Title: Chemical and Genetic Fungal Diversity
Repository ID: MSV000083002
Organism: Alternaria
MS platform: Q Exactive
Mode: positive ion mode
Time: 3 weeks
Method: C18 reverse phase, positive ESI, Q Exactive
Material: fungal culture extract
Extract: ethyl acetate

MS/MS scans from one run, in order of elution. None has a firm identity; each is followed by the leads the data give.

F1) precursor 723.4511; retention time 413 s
	69.0334  22% C4H5O+
	71.0854  10% C5H11+
	81.0697  16% C6H9+
	83.0853  9% C6H11+
	87.0439  10% C4H7O2+
	89.0595  25%
	95.0853  37% C7H11+
	97.1010  9% C7H13+
	107.0853  11% C8H11+
	109.1010  9% C8H13+
	121.1010  9% C9H13+
	123.0801  25% C8H11O+
	133.0856  13%
	133.1008  9% C10H13+
	140.1066  16% C8H14NO+
	148.0601  13% C5H10NO4+
	151.0750  11% C9H11O2+
	155.0811  24% C7H11N2O2+
	156.0651  50% C7H10NO3+
	156.1014  10% C8H14NO2+
	159.1163  9% C12H15+
	164.0701  12% C9H10NO2+
	170.1172  13% C9H16NO2+
	176.0549  30% C6H10NO5+
	194.0655  17% C6H12NO6+
	261.1074  18% C10H17N2O6+
	279.1183  15% C10H19N2O7+
	285.2569  10% C21H33+
	303.2674  100% C21H35O+
	330.1288  9% C13H20N3O7+
	331.2990  10% C23H39O+
	340.3204  9% C21H42NO2+
	358.3099  13% C24H40NO+
	359.2935  16% C24H39O2+
	376.3199  79% C24H42NO2+
	377.3037  23% C24H41O3+
Annotation: Best ion formula, uncertain: C35H64N4NaO10+. Another ion of the same compound would help confirm this. (p = 0.88)

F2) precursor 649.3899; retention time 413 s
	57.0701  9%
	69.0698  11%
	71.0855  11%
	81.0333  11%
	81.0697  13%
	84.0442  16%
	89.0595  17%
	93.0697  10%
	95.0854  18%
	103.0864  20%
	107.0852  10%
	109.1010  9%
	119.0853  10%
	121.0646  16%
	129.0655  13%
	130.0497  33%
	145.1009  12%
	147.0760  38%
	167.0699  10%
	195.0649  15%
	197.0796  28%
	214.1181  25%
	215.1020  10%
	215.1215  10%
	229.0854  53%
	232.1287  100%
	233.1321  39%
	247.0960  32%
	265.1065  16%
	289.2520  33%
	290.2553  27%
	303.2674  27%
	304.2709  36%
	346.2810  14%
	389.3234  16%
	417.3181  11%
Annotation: Low-mass fragments fit 147.0760 C5H11N2O3+, 145.1009 C11H13+, 130.0497 C5H8NO3+, 129.0655 C5H9N2O2+, 121.0646 C8H9O+, 119.0853 C9H11+, 109.1010 C8H13+, 107.0852 C8H11+, 103.0864 C4H11N2O+, 95.0854 C7H11+, 93.0697 C7H9+, 89.0595 C4H9O2+, 84.0442 C4H6NO+, 81.0697 C6H9+, 81.0333 C5H5O+, 71.0855 C5H11+, 69.0698 C5H9+, 57.0701 C4H9+. Tentative formulas, best first: C32H53N6O8+, score 0.11. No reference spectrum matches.

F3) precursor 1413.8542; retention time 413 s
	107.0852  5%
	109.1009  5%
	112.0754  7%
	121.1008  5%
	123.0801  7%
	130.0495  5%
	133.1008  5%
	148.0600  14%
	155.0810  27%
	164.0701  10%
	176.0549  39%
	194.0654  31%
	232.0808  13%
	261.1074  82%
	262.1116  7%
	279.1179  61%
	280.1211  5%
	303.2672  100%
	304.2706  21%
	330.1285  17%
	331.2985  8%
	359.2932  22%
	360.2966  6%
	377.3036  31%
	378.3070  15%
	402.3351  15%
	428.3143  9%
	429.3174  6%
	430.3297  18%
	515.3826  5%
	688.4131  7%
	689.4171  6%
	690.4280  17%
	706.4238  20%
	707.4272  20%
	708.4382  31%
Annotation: Low-mass fragments fit 155.0810 C7H11N2O2+, 123.0801 C8H11O+, 112.0754 C6H10NO+, 107.0852 C8H11+. Formula: undetermined. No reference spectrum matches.

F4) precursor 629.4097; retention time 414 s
	58.0653  7% C3H8N+
	86.0962  31% C5H12N+
	100.1118  6% C6H14N+
	158.1172  5% C8H16NO2+
	168.1015  40% C9H14NO2+
	168.1377  3%
	172.1329  3%
	182.1172  11% C10H16NO2+
	186.1121  30% C9H16NO3+
	186.1483  18% C10H20NO2+
	196.1328  100% C11H18NO2+
	197.1362  5%
	200.1276  6% C10H18NO3+
	210.1485  9% C12H20NO2+
	214.1432  59% C11H20NO3+
	215.1465  3%
	228.1588  5% C12H22NO3+
	232.1540  2%
	258.1328  2%
	286.1642  15% C14H24NO5+
	303.2674  3%
	314.1952  7% C16H28NO5+
	399.2467  9% C20H35N2O6+
	445.2895  2%
	499.3002  12% C25H43N2O8+
	584.3879  2%
	612.3829  39% C31H54N3O9+ loss of NH3
	613.3867  7%
Annotation: Tentatively enniatin J1, CC(C)C1OC(=O)C(C(C)C)N(C)C(=O)C(C(C)C)OC(=O)C(C(C)C)N(C)C(=O)C(C(C)C)OC(=O)C(C)N(C)C1=O or a related isomer (C31H53N3O9, [M+NH4]+). Class: Peptidomimetics. (p = 0.52).
Possible structures for C31H53N3O9 [M+NH4]+ (probability): 0.42 enniatin J1, CC(C)C1OC(=O)C(C(C)C)N(C)C(=O)C(C(C)C)OC(=O)C(C(C)C)N(C)C(=O)C(C(C)C)OC(=O)C(C)N(C)C1=O; 0.24 CC1OC(=O)C(C(C)C)N(C)C(=O)C(C(C)C)OC(=O)C(C(C)C)N(C)C(=O)C(C(C)C)OC(=O)C(C(C)C)N(C)C1=O; 0.34 none of these

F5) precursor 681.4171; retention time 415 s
	86.0962  5% C5H12N+
	89.0595  2%
	95.0853  1% C7H11+
	97.0281  1% C5H5O2+
	100.1119  9% C6H14N+
	112.0756  1% C6H10NO+
	182.1172  5% C10H16NO2+
	196.1329  11% C11H18NO2+
	210.1127  5% C11H16NO3+
	210.1483  9% C12H20NO2+
	223.0683  1% C8H12N2NaO4+
	224.1277  7% C12H18NO3+
	242.1382  1% C12H20NO4+
	254.1108  1% C9H17N3NaO4+
	261.1189  1% C9H17N4O5+
	279.1310  7% C12H20N2NaO4+
	303.2677  1% C21H35O+
	304.2716  1% C17H35N3Na+
	310.1636  1% C16H24NO5+
	324.1790  1% C17H26NO5+
	351.1262  3% C13H20N4NaO6+
	362.1673  3% C16H25N3NaO5+
	378.2743  1% C21H36N3O3+
	390.1615  1% C17H25N3NaO6+
	407.1892  7% C17H28N4NaO6+
	422.3017  5%
	449.3129  2%
	468.3068  1%
	534.3655  3% C31H49N3NaO3+
	535.3503  4%
	553.3602  20%
	554.3622  3%
	636.3965  7% C35H55N3NaO6+ loss of CH3NO
	637.4011  1%
	664.3913  3% C36H55N3NaO7+ loss of NH3
	681.4166  100% precursor
Annotation: Likely formula C36H58N4O7 ([M+Na]+, ion C36H58N4NaO7+). Another ion of the same compound would help confirm this. (p = 0.85)

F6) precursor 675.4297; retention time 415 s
	69.0334  24% C4H5O+
	69.0698  14% C5H9+
	81.0697  24% C6H9+
	83.0853  21% C6H11+
	93.0697  11% C7H9+
	95.0489  15% C6H7O+
	95.0853  49% C7H11+
	100.0391  25% C4H6NO2+
	107.0853  19% C8H11+
	109.0646  12% C7H9O+
	109.1009  16% C8H13+
	119.0853  13% C9H11+
	121.1009  15% C9H13+
	123.0802  18% C8H11O+
	133.1008  14% C10H13+
	146.0444  28% C5H8NO4+
	155.0811  44% C7H11N2O2+
	159.1164  15% C12H15+
	163.0711  28% C5H11N2O4+
	164.0702  49% C9H10NO2+
	195.0761  24% C9H11N2O3+
	201.0866  100% C8H13N2O4+
	213.0865  41% C9H13N2O4+
	230.1131  40% C9H16N3O4+
	248.1236  42% C9H18N3O5+
	281.1237  15%
	299.1343  17% C12H19N4O5+
	303.2675  98% C21H35O+
	331.2988  14% C23H39O+
	359.2935  41% C24H39O2+
	377.3038  23% C24H41O3+
	428.3145  24% C27H42NO3+
	628.3934  21% C35H54N3O7+ loss of CH5NO
	657.4199  36% C36H57N4O7+ loss of H2O
	658.4114  16%
	675.4298  31% precursor
Annotation: Best ion formula, uncertain: C36H59N4O8+. (p = 0.61)

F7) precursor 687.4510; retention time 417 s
	86.0962  8% C5H12N+
	100.1118  32% C6H14N+
	154.0858  12% C8H12NO2+
	168.1015  4%
	172.0963  6% C8H14NO3+
	180.1015  11% C10H14NO2+
	182.1536  3%
	186.1484  3%
	196.1328  13% C11H18NO2+
	198.1120  20% C10H16NO3+
	200.1641  12% C11H22NO2+
	210.1483  100% C12H20NO2+
	211.1517  7%
	212.1275  3%
	214.1432  9% C11H20NO3+
	216.1225  12% C10H18NO4+
	226.1433  2%
	228.1588  29% C12H22NO3+
	229.1619  2%
	261.1075  2%
	272.1487  3%
	298.1641  8% C15H24NO5+
	303.2674  6% C21H35O+
	328.2112  4%
	425.2632  4% C22H37N2O6+
	443.2736  3%
	525.3159  3%
	543.3255  3%
	570.3735  4% C29H52N3O8+
	652.4141  8% C34H58N3O9+ loss of H2O + NH3
	670.4253  12% C34H60N3O10+ loss of NH3
	671.4286  3%
Annotation: Tentatively CCC(C)C1C(=O)OC(C(C)C)C(=O)N(C)C(C(C)CC)C(=O)OC(C(C)C)C(=O)N(C)C(C(C)O)C(=O)OC(C(C)C)C(=O)N1C or a related isomer (C34H59N3O10, [M+NH4]+). Class: Peptidomimetics. (p = 0.52).
Possible structures for C34H59N3O10 [M+NH4]+ (probability): 0.19 CCC(C)C1C(=O)OC(C(C)C)C(=O)N(C)C(C(C)CC)C(=O)OC(C(C)C)C(=O)N(C)C(C(C)O)C(=O)OC(C(C)C)C(=O)N1C; 0.81 none of these

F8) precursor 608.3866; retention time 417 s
	69.0698  5% C5H9+
	81.0698  3% C6H9+
	83.0854  3% C6H11+
	89.0596  2%
	95.0854  3% C7H11+
	100.1118  4% C6H14N+
	107.0853  2% C8H11+
	109.1011  3% C8H13+
	114.0547  3% C5H8NO2+
	135.0804  2% C9H11O+
	141.0518  5% C5H10NaO3+
	157.0970  3% C7H13N2O2+
	163.0748  5% C10H11O2+
	167.0698  2% C9H11O3+
	177.0880  3% C9H14NaO2+
	194.1171  5% C11H16NO2+
	195.0646  4% C10H11O4+
	197.0802  4% C10H13O4+
	207.0983  2% C10H16NaO3+
	229.0856  6% C14H13O3+
	232.1295  4%
	247.0962  4% C14H15O4+
	250.1409  5% C12H21NNaO3+
	265.1059  2% C14H17O5+
	268.1511  4% C12H23NNaO4+
	289.2515  2% C20H33O+
	296.1458  2%
	363.2240  3% C18H32N2NaO4+
	368.2035  32%
	369.2064  3%
	381.2360  10%
	453.3068  4%
	481.3003  4%
	508.3345  13% C25H47N3NaO6+
	509.3406  2%
	608.3868  100% precursor
Annotation: Best ion formula, uncertain: C30H55N3NaO8+. Class: Peptidomimetics. Another ion of the same compound would help confirm this. (p = 0.89)

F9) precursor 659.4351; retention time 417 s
	69.0334  9% C4H5O+
	81.0697  13% C6H9+
	83.0853  8% C6H11+
	84.0442  23% C4H6NO+
	86.0598  8% C4H8NO+
	95.0853  18% C7H11+
	100.1118  16% C6H14N+
	101.0708  13% C4H9N2O+
	103.0864  20% C4H11N2O+
	107.0852  10% C8H11+
	123.0801  10% C8H11O+
	129.0655  14% C5H9N2O2+
	130.0496  32% C5H8NO3+
	142.0859  18% C7H12NO2+
	147.0760  42% C5H11N2O3+
	155.0811  19% C7H11N2O2+
	164.0702  9% C9H10NO2+
	169.1330  8% C9H17N2O+
	170.0807  19% C8H12NO3+
	185.0914  8% C8H13N2O3+
	191.1792  10% C14H23+
	210.1483  35% C12H20NO2+
	214.1183  32% C9H16N3O3+
	215.1023  11% C9H15N2O4+
	217.1945  8% C16H25+
	232.1286  100% C9H18N3O4+
	269.1853  17% C14H25N2O3+
	297.1799  27% C15H25N2O4+
	301.2517  17% C21H33O+
	303.2674  42% C21H35O+
	359.2928  11% C24H39O2+
	397.2318  10% C20H33N2O6+
	400.3196  13% C26H42NO2+
	428.3141  13% C27H42NO3+
	624.3837  25%
	659.4374  20% precursor
Annotation: Tentatively Fusaristatin A, C=C1NC(=O)C(C)C(CCC(C)C(=O)C=CC(C)=CCCC(C)CCCCCC)OC(=O)C(CCC(N)=O)NC(=O)C(C)CNC1=O or a related isomer (C36H58N4O7, [M+H]+). (p = 0.51).
Possible structures for C36H58N4O7 [M+H]+ (probability): 0.22 Fusaristatin A, C=C1NC(=O)C(C)C(CCC(C)C(=O)C=CC(C)=CCCC(C)CCCCCC)OC(=O)C(CCC(N)=O)NC(=O)C(C)CNC1=O; 0.78 none of these

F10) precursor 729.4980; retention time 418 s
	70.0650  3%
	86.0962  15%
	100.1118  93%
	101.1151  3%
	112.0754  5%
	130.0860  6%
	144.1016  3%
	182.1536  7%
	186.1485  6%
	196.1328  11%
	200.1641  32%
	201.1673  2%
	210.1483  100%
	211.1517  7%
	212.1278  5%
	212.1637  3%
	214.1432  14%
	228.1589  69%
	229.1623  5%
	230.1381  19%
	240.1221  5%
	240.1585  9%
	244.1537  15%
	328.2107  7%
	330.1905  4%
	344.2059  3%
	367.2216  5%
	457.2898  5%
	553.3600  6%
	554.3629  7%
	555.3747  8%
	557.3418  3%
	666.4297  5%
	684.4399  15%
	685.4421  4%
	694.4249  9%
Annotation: Precursor loses C2H7N to 684.4399. Low-mass fragments fit 130.0860 C6H12NO2+, 112.0754 C6H10NO+, 100.1118 C6H14N+, 86.0962 C5H12N+. Formula: undetermined. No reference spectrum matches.

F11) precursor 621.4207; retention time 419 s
	69.0706  9% C5H9+
	81.0697  6% C6H9+
	83.0854  9% C6H11+
	84.0442  8% C4H6NO+
	95.0854  7% C7H11+
	97.1011  6% C7H13+
	103.0864  9% C4H11N2O+
	109.1010  5% C8H13+
	119.0854  5% C9H11+
	121.1009  5% C9H13+
	125.0595  6% C7H9O2+
	129.0656  8% C5H9N2O2+
	130.0497  18% C5H8NO3+
	133.1009  8% C10H13+
	137.0595  13% C8H9O2+
	147.0761  23% C5H11N2O3+
	147.1165  22% C11H15+
	148.0603  5% C5H10NO4+
	157.0969  14% C7H13N2O2+
	161.1322  12% C12H17+
	165.0909  5% C10H13O2+
	175.1478  8% C13H19+
	179.1063  16% C11H15O2+
	189.1634  6% C14H21+
	193.1221  26% C12H17O2+
	207.1376  8% C13H19O2+
	214.1182  11% C9H16N3O3+
	215.1024  7% C9H15N2O4+
	232.1287  49% C9H18N3O4+
	233.1128  10% C9H17N2O5+
	273.2570  13% C20H33+
	303.1660  5% C12H23N4O5+
	319.2623  100% C21H35O2+
	320.2654  12%
	372.2885  9% C24H38NO2+
	390.2993  35% C24H40NO3+
Annotation: Likely formula C33H56N4O7 ([M+H]+, ion C33H57N4O7+). (p = 0.82)

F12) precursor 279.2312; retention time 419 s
	57.0701  16% C4H9+
	67.0542  31% C5H7+
	69.0698  9% C5H9+
	71.0854  30% C5H11+
	79.0541  6% C6H7+
	81.0697  46% C6H9+
	83.0854  7% C6H11+
	91.0540  5% C7H7+
	93.0697  8% C7H9+
	95.0853  44% C7H11+
	97.1010  6% C7H13+
	99.0803  31% C6H11O+
	105.0698  5% C8H9+
	107.0853  8% C8H11+
	109.1010  22% C8H13+
	119.0853  5% C9H11+
	121.1010  9% C9H13+
	123.1166  12% C9H15+
	131.0853  4% C10H11+
	133.1010  4%
	135.1166  7% C10H15+
	137.1322  8% C10H17+
	145.1008  4%
	147.1165  21% C11H15+
	149.0230  100%
	149.1321  5% C11H17+
	150.0263  5%
	153.1271  4% C10H17O+
	161.1322  4% C12H17+
	163.1114  4% C11H15O+
	163.1477  7% C12H19+
	165.1270  13% C11H17O+
	173.1320  5%
	243.2104  7% C18H27+ loss of 2 H2O
	261.2208  10% C18H29O+ loss of H2O
	279.2303  47% precursor
Annotation: Composition C18H31O2+; not identified further. Class: Fatty Acyls. (p = 1.00)

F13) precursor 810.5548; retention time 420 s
	57.0701  14% C4H9+
	71.0854  33% C5H11+
	73.0647  3%
	85.1010  22% C6H13+
	87.0439  30% C4H7O2+
	89.0595  100% C4H9O2+
	90.0623  2%
	107.0701  3%
	117.0907  2%
	121.0646  11% C8H9O+
	130.0860  6%
	131.0700  11% C6H11O3+
	133.0857  64% C6H13O3+
	135.0801  3%
	147.0801  8% C10H11O+
	149.0957  5% C10H13O+
	163.1113  3%
	165.0908  6% C10H13O2+
	175.0964  7% C8H15O4+
	177.1119  20% C8H17O4+
	191.1066  3%
	193.1221  2%
	221.1378  3%
	247.2051  21% C17H27O+
	273.2205  3%
	291.2312  23% C19H31O2+
	292.2348  3%
	335.2573  5% C21H35O3+
	793.5284  3%
	810.5565  6% precursor
Annotation: Tentatively CCCCCCCCCc1ccc(OCCOCCOCCOCCOCCOCCOCCOCCOCCOCCOCCOCCOCCO)cc1 or a related isomer (C41H76O14, [M+NH4]+). (p = 0.52).
Possible structures for C41H76O14 [M+NH4]+ (probability): 0.23 CCCCCCCCCc1ccc(OCCOCCOCCOCCOCCOCCOCCOCCOCCOCCOCCOCCOCCO)cc1; 0.05 CCCCCCC(C)(C)c1ccc(OCCOCCOCCOCCOCCOCCOCCOCCOCCOCCOCCOCCOCCO)cc1; 0.05 CCC(C)CCC(CC)c1ccc(OCCOCCOCCOCCOCCOCCOCCOCCOCCOCCOCCOCCOCCO)cc1; 0.03 CCCCCC(C)(CC)c1ccc(OCCOCCOCCOCCOCCOCCOCCOCCOCCOCCOCCOCCOCCO)cc1; 0.64 none of these

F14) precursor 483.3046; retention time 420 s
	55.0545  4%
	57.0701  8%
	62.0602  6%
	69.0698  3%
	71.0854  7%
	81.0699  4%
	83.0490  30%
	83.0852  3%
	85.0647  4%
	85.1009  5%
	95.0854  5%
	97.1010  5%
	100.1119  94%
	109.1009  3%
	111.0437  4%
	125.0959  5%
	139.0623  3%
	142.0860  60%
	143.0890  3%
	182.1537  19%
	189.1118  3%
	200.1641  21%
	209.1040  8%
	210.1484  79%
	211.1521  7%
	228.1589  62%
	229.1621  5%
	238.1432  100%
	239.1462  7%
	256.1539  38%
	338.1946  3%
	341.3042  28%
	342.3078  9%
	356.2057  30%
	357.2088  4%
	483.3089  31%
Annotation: Low-mass fragments fit 142.0860 C7H12NO2+, 125.0959 C8H13O+, 100.1119 C6H14N+, 97.1010 C7H13+, 85.1009 C6H13+, 83.0490 C5H7O+, 71.0854 C5H11+, 62.0602 C2H8NO+, 57.0701 C4H9+. Tentative formulas, best first: C25H43N2O7+, score 0.35. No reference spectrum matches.

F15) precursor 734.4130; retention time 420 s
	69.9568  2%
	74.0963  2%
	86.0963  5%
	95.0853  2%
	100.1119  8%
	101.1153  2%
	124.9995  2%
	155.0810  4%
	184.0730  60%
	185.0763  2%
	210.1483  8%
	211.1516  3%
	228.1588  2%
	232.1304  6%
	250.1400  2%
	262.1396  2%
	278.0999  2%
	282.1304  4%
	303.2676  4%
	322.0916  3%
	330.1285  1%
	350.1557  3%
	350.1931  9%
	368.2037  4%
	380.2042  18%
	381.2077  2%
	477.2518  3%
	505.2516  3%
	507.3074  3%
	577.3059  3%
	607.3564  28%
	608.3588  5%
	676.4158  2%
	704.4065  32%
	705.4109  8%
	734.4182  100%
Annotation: Low-mass fragments fit 155.0810 C7H11N2O2+, 100.1119 C6H14N+, 86.0963 C5H12N+. Formula: undetermined. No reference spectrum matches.

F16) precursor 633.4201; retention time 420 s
	69.0698  6% C5H9+
	71.0854  6% C5H11+
	81.0697  6% C6H9+
	83.0853  8% C6H11+
	84.0442  11% C4H6NO+
	86.0599  6% C4H8NO+
	89.0595  8%
	95.0854  7% C7H11+
	101.0708  7% C4H9N2O+
	103.0864  17% C4H11N2O+
	109.0646  6% C7H9O+
	129.0656  11% C5H9N2O2+
	130.0496  26% C5H8NO3+
	133.0857  6%
	147.0760  36% C5H11N2O3+
	151.0750  13% C9H11O2+
	157.0968  10% C7H13N2O2+
	165.0907  6% C10H13O2+
	177.0907  6% C11H13O2+
	185.0916  7% C8H13N2O3+
	205.1219  10% C13H17O2+
	214.1181  28% C9H16N3O3+
	215.1023  12% C9H15N2O4+
	232.1286  100% C9H18N3O4+
	235.2049  8% C16H27O+
	303.2675  10% C21H35O+
	308.1461  16% C14H20N4O4+•
	331.2623  29% C22H35O2+
	336.1773  7%
	356.2938  6% C24H38NO+
	374.3042  22% C24H40NO2+
	384.2886  59% C25H38NO2+
	385.2922  8%
	402.2992  11% C25H40NO3+
	487.3521  11% C29H47N2O4+
	521.2821  14%
Annotation: Likely formula C34H56N4O7 ([M+H]+, ion C34H57N4O7+). (p = 0.85)
